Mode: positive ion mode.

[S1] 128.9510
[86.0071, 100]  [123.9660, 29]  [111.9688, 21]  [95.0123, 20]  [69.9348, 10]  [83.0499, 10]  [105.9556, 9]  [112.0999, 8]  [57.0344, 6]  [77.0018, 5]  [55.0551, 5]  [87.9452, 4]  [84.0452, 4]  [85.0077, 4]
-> Tentative composition C2H3Cl2O2+. This spectrum alone may not be enough to confirm it. Much of the strong signal is not assigned to this ion. RT 516 s.

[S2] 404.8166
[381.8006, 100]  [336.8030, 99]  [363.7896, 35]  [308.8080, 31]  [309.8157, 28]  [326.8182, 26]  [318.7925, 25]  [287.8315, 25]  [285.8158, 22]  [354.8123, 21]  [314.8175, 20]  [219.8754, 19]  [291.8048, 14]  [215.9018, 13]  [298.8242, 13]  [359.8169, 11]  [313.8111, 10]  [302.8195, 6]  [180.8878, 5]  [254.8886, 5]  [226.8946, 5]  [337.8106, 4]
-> Reads as inorganic or metal-containing ion. Estimated probability 0.80. RT 516 s.

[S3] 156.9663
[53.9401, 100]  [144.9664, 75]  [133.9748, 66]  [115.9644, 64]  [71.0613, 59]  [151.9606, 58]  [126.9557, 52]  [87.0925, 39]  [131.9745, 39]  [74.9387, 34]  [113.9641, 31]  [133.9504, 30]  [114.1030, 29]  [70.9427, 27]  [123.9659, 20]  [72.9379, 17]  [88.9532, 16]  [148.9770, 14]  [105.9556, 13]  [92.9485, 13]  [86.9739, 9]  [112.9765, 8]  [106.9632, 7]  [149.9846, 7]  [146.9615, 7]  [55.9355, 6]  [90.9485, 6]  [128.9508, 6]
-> Reads as inorganic or metal-containing ion. Estimated probability 0.80. RT 516 s.

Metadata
Organism or sample type: Solanum tuberosum
Mass spectrometer: Orbitrap
Material: tuber skin (periderm)
Extract: methanol with 1% acetic acid
